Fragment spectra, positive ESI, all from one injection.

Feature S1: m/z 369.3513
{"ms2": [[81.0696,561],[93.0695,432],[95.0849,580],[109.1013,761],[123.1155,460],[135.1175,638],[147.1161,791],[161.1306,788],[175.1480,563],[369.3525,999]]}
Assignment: Tentatively 5-beta-cholestan-3-beta,6-beta-diol, CC(C)CCCC(C)C1CCC2C3CC(O)C4CC(O)CCC4(C)C3CCC12C or a related isomer (C27H48O2, [M+H-2H2O]+). Estimated probability 0.65.
Assigned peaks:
- m/z 81.0696 C6H9+
- m/z 93.0695 C7H9+
- m/z 95.0849 C7H11+
- m/z 109.1013 C8H13+
- m/z 135.1175 C10H15+
- m/z 147.1161 C11H15+
- m/z 175.1480 C13H19+
- m/z 369.3525 precursor
Chance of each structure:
- Cholesterol, CC(C)CCCC(C)C1CCC2C3CC=C4CC(O)CCC4(C)C3CCC12C as [M+H-H2O]+ (0.30)
- 5-beta-cholestan-3-beta,6-beta-diol, CC(C)CCCC(C)C1CCC2C3CC(O)C4CC(O)CCC4(C)C3CCC12C as [M+H-2H2O]+ (0.05)
- something else (0.65)

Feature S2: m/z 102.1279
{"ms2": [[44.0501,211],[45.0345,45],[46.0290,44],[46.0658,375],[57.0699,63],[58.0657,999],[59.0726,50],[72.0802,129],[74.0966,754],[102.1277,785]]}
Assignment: [M+H]+ of C6H15N, probably Triethylamine, CCN(CC)CC. Class: Organonitrogen compounds. Estimated probability 0.80.
Assigned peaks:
- m/z 44.0501 C2H6N+ (C4H10 lost)
- m/z 46.0658 C2H8N+ (C4H8 lost)
- m/z 57.0699 C4H9+ (C2H7N lost)
- m/z 58.0657 C3H8N+ (C3H8 lost)
- m/z 72.0802 C4H10N+ (C2H6 lost)
- m/z 74.0966 C4H12N+ (C2H4 lost)
- m/z 102.1277 precursor
Chance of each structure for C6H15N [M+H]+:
- Triethylamine, CCN(CC)CC (0.80)
- something else (0.20)

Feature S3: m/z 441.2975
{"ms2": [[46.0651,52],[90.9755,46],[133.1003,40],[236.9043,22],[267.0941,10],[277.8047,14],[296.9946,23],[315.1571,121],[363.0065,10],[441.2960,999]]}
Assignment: Ion C26H42NaO4+, likely [M+Na]+ of C26H42O4; structure open. Estimated probability 0.71.
Assigned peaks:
- m/z 133.1003 C10H13+
- m/z 315.1571 C17H24NaO4+
- m/z 441.2960 precursor
Chance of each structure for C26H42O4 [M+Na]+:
- Diisononyl phthalate, CC(C)CCCCCCOC(=O)c1ccccc1C(=O)OCCCCCCC(C)C (0.30)
- Bis(3,5,5-trimethylhexyl) phthalate, CC(CCOC(=O)c1ccccc1C(=O)OCCC(C)CC(C)(C)C)CC(C)(C)C (0.03)
- something else (0.67)

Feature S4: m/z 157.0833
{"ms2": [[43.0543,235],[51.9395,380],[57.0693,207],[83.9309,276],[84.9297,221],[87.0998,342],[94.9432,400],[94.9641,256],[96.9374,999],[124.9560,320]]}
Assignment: Likely inorganic or metal-containing ion. This scan alone may not settle the call. Estimated probability 0.78.

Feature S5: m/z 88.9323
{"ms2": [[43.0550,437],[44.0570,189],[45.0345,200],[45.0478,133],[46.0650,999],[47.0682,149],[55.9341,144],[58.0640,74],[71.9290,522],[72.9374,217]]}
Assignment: Reads as iron adduct ion (FeHO2+). Estimated probability 0.97.

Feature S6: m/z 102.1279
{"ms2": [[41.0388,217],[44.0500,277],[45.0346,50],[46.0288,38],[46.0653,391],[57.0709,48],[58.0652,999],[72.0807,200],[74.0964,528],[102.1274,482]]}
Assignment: [M+H]+ of C6H15N, probably Triethylamine, CCN(CC)CC. Estimated probability 0.80.
Assigned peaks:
- m/z 41.0388 C3H5+ (C3H11N lost)
- m/z 44.0500 C2H6N+ (C4H10 lost)
- m/z 46.0653 C2H8N+ (C4H8 lost)
- m/z 58.0652 C3H8N+ (C3H8 lost)
- m/z 72.0807 C4H10N+ (C2H6 lost)
- m/z 74.0964 C4H12N+ (C2H4 lost)
- m/z 102.1274 precursor
Chance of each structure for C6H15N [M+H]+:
- Triethylamine, CCN(CC)CC (0.80)
- something else (0.20)

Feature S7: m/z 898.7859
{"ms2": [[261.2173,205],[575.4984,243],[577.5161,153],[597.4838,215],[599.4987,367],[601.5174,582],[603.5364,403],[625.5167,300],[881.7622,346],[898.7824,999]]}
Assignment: Composition C57H104NO6+; not identified further.

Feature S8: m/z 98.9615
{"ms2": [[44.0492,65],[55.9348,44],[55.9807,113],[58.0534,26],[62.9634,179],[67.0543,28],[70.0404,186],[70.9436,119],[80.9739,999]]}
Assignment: Likely inorganic or metal-containing ion. Estimated probability 0.80.

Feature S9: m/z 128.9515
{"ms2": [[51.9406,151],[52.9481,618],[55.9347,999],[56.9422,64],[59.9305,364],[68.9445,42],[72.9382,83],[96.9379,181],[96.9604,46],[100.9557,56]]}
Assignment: Likely inorganic or metal-containing ion. Estimated probability 0.80.

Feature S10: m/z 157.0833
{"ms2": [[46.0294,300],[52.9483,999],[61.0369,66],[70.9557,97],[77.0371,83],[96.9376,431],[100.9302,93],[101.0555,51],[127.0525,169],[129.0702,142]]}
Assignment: Likely inorganic or metal-containing ion. This scan alone may not settle the call. Estimated probability 0.78.

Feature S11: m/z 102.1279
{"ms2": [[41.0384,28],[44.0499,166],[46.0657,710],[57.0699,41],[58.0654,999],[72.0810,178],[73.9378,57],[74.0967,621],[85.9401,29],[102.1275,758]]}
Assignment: [M+H]+ of C6H15N, probably Triethylamine, CCN(CC)CC. Estimated probability 0.80.
Assigned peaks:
- m/z 44.0499 C2H6N+ (C4H10 lost)
- m/z 46.0657 C2H8N+ (C4H8 lost)
- m/z 57.0699 C4H9+ (C2H7N lost)
- m/z 58.0654 C3H8N+ (C3H8 lost)
- m/z 72.0810 C4H10N+ (C2H6 lost)
- m/z 74.0967 C4H12N+ (C2H4 lost)
- m/z 102.1275 precursor
Chance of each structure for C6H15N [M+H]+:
- Triethylamine, CCN(CC)CC (0.80)
- something else (0.20)

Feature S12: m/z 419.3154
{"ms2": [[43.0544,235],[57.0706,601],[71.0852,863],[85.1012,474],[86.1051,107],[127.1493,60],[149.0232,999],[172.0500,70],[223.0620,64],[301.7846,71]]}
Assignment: Ion formula probably C26H43O4+. This spectrum alone may not be enough to confirm it. Estimated probability 0.79.
Assigned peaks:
- m/z 43.0544 C3H7+
- m/z 57.0706 C4H9+
- m/z 71.0852 C5H11+
- m/z 85.1012 C6H13+
- m/z 149.0232 C8H5O3+

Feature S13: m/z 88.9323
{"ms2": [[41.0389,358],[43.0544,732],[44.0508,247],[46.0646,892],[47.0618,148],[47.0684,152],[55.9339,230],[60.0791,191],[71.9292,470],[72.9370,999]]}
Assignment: Reads as iron adduct ion (FeHO2+). Estimated probability 0.97.

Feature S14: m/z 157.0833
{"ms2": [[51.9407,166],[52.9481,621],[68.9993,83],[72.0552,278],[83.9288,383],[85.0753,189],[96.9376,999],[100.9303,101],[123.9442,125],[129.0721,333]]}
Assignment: Likely inorganic or metal-containing ion. Estimated probability 0.80.

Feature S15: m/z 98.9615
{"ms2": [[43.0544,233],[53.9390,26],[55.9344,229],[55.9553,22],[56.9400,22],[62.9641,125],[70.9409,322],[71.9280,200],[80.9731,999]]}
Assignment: Likely inorganic or metal-containing ion. Estimated probability 0.80.

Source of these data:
Species: Homo sapiens
Mass spectrometer: 6545 Q-TOF LC/MS
Data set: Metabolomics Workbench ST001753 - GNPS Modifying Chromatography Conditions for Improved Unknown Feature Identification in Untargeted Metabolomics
Tags: GNPS
MassIVE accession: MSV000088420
